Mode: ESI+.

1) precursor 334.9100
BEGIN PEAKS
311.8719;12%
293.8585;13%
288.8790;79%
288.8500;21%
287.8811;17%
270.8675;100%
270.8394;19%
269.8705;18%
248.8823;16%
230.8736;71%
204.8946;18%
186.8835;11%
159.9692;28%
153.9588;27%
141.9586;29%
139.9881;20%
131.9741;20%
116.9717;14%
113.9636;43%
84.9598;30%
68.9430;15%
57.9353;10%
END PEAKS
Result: Likely inorganic or metal-containing ion. Estimated probability 0.80. Elutes at 494 s.

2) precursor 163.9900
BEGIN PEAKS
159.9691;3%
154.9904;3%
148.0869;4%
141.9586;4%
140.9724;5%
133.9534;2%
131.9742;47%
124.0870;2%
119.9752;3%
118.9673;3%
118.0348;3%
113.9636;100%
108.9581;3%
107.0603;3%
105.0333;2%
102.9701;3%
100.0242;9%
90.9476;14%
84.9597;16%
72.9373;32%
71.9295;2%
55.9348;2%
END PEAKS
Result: Likely inorganic or metal-containing ion. Estimated probability 0.80. Elutes at 496 s.

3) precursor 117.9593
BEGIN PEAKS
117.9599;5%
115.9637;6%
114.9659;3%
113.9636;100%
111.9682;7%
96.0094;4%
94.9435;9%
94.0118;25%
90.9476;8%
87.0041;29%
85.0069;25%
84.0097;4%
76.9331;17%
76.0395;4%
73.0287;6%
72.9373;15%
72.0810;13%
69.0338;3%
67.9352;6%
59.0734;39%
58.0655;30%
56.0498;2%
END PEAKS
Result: Mass differences fit CH3NO to 72.9373. Elutes at 499 s.

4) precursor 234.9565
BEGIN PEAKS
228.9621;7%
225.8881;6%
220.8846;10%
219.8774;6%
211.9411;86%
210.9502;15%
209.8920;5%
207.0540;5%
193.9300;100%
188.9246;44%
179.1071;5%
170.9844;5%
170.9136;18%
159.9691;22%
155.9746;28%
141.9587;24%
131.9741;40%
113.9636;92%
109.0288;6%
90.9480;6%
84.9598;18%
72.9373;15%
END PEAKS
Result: Likely inorganic or metal-containing ion. Estimated probability 0.80. Elutes at 502 s.

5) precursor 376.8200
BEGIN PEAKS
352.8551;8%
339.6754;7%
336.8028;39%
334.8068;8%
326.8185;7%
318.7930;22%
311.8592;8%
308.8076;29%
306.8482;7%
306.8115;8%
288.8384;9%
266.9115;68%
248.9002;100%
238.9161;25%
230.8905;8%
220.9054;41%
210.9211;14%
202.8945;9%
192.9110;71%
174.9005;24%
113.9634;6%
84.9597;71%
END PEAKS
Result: Likely inorganic or metal-containing ion. Estimated probability 0.80. Elutes at 502 s.

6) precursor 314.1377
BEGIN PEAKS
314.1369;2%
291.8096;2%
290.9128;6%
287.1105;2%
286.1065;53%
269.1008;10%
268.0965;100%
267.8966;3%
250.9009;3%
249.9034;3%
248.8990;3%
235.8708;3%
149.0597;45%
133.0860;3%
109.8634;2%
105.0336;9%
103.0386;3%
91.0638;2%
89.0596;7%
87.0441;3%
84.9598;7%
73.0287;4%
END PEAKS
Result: Likely Coumarin 314, CCOC(=O)c1cc2cc3c4c(c2oc1=O)CCCN4CCC3 or a close isomer (C18H19NO4, [M+H]+). Likely class: Coumarins and derivatives. Estimated probability 0.83. Elutes at 512 s.
Peak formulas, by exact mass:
- 314.1369 C18H20NO4+ (precursor)
- 286.1065 C16H16NO4+ (loss of C2H4)
- 268.0965 C16H14NO3+ (loss of C2H6O)
- 149.0597 C9H9O2+
- 105.0336 C7H5O+
Ranked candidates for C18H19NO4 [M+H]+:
- Coumarin 314, CCOC(=O)c1cc2cc3c4c(c2oc1=O)CCCN4CCC3 (0.47)
- other (0.53)

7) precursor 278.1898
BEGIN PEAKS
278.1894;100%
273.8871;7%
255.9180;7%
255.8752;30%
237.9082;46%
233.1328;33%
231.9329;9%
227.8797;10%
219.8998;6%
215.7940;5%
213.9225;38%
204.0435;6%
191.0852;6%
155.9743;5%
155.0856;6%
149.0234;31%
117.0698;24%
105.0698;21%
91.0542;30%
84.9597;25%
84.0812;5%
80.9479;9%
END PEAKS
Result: Composition C20H24N+; not identified further. Elutes at 533 s.

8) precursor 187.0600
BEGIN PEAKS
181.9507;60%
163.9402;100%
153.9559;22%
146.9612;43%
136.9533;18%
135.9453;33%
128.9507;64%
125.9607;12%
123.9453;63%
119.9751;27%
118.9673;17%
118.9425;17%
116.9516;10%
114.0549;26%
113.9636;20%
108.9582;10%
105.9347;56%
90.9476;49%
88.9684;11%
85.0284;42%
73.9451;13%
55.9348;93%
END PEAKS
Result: C8H11O5+; most likely C8H10O5 as [M+H]+. No structure assigned. Much of the strong signal is not assigned to this ion. Elutes at 535 s.

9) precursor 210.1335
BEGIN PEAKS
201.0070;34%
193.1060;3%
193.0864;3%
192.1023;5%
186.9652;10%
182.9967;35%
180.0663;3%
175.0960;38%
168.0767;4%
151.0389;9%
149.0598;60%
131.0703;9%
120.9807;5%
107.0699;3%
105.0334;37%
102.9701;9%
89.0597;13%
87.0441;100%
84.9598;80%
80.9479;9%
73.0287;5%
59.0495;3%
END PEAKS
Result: C8H20NO5+; most likely C8H16O5 as [M+NH4]+. No structure assigned. Much of the strong signal is not assigned to this ion. Elutes at 546 s.

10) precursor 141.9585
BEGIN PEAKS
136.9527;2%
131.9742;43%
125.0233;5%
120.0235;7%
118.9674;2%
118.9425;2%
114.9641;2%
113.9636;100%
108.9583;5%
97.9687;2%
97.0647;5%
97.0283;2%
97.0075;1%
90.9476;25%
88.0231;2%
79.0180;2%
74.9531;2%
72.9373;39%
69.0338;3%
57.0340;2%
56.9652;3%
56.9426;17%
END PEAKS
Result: Likely inorganic or metal-containing ion. Estimated probability 0.80. Elutes at 554 s.

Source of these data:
Acquired on: Q Exactive
Preparation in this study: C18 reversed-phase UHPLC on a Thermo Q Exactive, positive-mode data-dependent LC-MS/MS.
Run type: standard
Method: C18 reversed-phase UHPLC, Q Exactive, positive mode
Material: standard mix
Title: EMP 500 Metabolomics
Keywords: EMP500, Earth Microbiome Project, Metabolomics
